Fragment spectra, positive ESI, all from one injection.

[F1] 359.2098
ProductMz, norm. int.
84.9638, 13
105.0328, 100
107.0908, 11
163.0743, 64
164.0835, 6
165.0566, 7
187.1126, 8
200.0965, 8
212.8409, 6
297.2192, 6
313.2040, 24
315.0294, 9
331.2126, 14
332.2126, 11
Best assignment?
Ranked ion formulas (unconfirmed): C16H31N4O3S+ (score 0.14, explains 62%). Neutral losses: CH2O2 to 313.2040. Observed at 1.4 min.

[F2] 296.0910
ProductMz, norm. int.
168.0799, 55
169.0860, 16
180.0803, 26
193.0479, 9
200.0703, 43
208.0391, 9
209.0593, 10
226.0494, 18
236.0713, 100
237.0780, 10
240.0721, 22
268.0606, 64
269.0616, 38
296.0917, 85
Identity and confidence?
Ion formula probably C17H14NO4+. Observed at 3.0 min.
Fragment ions: 168.0799 C12H10N+; 180.0803 C13H10N+; 200.0703 C12H10NO2+ (C5H4O2 lost); 209.0593 C14H9O2+ (C3H5NO2 lost); 226.0494 C13H8NO3+ (C4H6O lost); 268.0606 C15H10NO4+ (C2H4 lost); 296.0917 C17H14NO4+ precursor

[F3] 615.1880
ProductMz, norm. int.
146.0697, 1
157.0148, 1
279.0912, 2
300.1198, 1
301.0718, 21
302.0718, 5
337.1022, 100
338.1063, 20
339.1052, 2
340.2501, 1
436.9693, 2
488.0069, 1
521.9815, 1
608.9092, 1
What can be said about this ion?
Not annotated. Observed at 3.3 min.

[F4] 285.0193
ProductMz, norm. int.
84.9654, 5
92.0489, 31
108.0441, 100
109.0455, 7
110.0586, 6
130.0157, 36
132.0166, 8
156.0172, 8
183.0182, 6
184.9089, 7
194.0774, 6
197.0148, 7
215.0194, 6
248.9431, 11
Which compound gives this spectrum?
[M+H]+ of C10H9ClN4O2S; a weak lead is Sulfachloropyridazine, Nc1ccc(S(=O)(=O)Nc2ccc(Cl)nn2)cc1 or something close to it. Class: Benzene and substituted derivatives. Observed at 3.6 min.
Fragment ions: 92.0489 C6H6N+; 108.0441 C6H6NO+; 130.0157 C4H5ClN3+
Candidates for C10H9ClN4O2S [M+H]+, with the chance of each: 0.44 Sulfachloropyridazine, Nc1ccc(S(=O)(=O)Nc2ccc(Cl)nn2)cc1; 0.16 Sulfaclozine, Nc1ccc(S(=O)(=O)Nc2cncc(Cl)n2)cc1; 0.05 sulfachlorpyrazine, Nc1ccc(S(=O)(=O)Nc2cnc(Cl)cn2)cc1; 0.35 none of these

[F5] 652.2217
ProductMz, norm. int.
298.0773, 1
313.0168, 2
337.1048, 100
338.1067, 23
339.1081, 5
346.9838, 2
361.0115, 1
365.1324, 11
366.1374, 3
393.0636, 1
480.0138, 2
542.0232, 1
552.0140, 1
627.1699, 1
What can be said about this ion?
Ranked ion formulas (unconfirmed): C30H38NO15+ (score 0.77, explains 74%). Observed at 3.7 min.

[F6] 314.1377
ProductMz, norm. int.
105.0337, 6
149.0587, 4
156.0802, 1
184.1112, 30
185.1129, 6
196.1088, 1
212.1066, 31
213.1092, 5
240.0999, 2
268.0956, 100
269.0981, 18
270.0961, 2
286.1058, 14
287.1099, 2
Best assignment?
Likely Coumarin 314, CCOC(=O)c1cc2cc3c4c(c2oc1=O)CCCN4CCC3 (C18H19NO4, [M+H]+). Class: Coumarins and derivatives. Observed at 5.9 min.
Fragment ions: 105.0337 C7H5O+; 149.0587 C9H9O2+; 184.1112 C13H14N+; 212.1066 C14H14NO+; 268.0956 C16H14NO3+ (C2H6O lost); 286.1058 C16H16NO4+ (C2H4 lost)
Candidates for C18H19NO4 [M+H]+, with the chance of each: 0.88 Coumarin 314, CCOC(=O)c1cc2cc3c4c(c2oc1=O)CCCN4CCC3; 0.12 none of these

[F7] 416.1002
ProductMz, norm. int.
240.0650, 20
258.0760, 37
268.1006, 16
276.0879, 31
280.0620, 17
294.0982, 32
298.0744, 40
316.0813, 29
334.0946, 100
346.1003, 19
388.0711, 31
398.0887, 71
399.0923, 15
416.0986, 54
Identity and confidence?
Ranked ion formulas (unconfirmed): C17H22NO9S+ (score 0.34, explains 83%). Neutral losses: H2O to 398.0887. Observed at 6.0 min.

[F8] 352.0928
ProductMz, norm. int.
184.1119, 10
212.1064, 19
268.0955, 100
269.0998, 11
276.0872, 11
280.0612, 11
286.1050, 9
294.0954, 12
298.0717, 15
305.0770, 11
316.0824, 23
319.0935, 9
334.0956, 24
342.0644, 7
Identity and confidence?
Likely Coumarin 314, CCOC(=O)c1cc2cc3c4c(c2oc1=O)CCCN4CCC3 (C18H19NO4, [M+K]+). Observed at 6.0 min.
Fragment ions: 184.1119 C13H14N+; 212.1064 C14H14NO+; 268.0955 C16H14NO3+ from *C(=O)c1cc2cc3c4c(c2oc1=O)CCCN4CCC3
Candidates for C18H19NO4 [M+K]+, with the chance of each: 0.83 Coumarin 314, CCOC(=O)c1cc2cc3c4c(c2oc1=O)CCCN4CCC3; 0.17 none of these

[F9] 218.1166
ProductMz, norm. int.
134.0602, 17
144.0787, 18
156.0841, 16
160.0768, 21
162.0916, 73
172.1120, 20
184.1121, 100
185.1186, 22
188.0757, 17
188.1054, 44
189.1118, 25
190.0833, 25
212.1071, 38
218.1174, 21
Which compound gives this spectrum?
Ion formula probably C13H16NO2+. The call may need more than this one scan. Observed at 6.0 min.

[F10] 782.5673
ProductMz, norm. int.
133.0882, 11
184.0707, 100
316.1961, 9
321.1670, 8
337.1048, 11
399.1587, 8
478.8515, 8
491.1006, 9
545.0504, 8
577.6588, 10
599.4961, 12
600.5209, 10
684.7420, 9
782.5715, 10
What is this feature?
Ion formula probably C44H81NO8P+. Observed at 7.3 min.

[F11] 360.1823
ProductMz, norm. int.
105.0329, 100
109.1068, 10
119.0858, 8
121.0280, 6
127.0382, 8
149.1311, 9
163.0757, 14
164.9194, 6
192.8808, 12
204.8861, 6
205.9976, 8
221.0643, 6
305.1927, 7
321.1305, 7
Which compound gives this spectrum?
Ranked ion formulas (unconfirmed): C17H30NO5S+ (score 0.15, explains 47%). By mass alone: 119.0858 C9H11+. Observed at 7.4 min.

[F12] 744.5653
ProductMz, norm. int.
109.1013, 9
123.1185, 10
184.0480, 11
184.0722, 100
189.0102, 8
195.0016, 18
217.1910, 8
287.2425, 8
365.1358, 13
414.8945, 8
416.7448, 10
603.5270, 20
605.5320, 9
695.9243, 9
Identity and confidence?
By mass alone: 109.1013 C8H13+. Observed at 8.4 min.

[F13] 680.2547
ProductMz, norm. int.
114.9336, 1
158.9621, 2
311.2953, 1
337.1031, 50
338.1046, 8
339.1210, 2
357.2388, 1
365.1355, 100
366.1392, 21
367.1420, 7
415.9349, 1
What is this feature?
Ranked ion formulas (unconfirmed): C36H39N3NaO9+ (score 0.10, explains 87%). Observed at 9.4 min.

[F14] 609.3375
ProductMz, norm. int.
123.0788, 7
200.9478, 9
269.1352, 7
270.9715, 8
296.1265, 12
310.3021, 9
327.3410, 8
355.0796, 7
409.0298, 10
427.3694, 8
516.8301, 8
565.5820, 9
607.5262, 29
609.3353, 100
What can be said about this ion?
No confident match or formula. Observed at 11.0 min.

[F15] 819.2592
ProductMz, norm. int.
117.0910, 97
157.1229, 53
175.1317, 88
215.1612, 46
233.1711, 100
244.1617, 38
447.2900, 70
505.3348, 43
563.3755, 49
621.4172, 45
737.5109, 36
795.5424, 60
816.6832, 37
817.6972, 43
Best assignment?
By mass alone: 117.0910 C6H13O2+. Observed at 11.4 min.

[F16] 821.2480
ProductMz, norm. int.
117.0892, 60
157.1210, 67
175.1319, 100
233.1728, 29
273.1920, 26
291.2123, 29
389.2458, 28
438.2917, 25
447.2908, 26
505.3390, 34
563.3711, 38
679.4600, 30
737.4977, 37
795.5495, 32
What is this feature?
No confident match or formula. Observed at 11.4 min.

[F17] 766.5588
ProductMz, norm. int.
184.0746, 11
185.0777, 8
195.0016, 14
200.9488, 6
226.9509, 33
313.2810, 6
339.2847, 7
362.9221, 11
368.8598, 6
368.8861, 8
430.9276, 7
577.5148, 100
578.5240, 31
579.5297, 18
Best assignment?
Ion formula probably C40H81NO10P+. Class: Glycerophospholipids. Observed at 13.2 min.
Fragment ions: 184.0746 C12H10NO+; 577.5148 C37H69O4+; 578.5240 C33H73NO4P+

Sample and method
MS platform: maXis
Study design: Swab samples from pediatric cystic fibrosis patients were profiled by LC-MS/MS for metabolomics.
Run type: pooled QC
Method: maXis LC-MS/MS
Study: Pediatric CF samples
MassIVE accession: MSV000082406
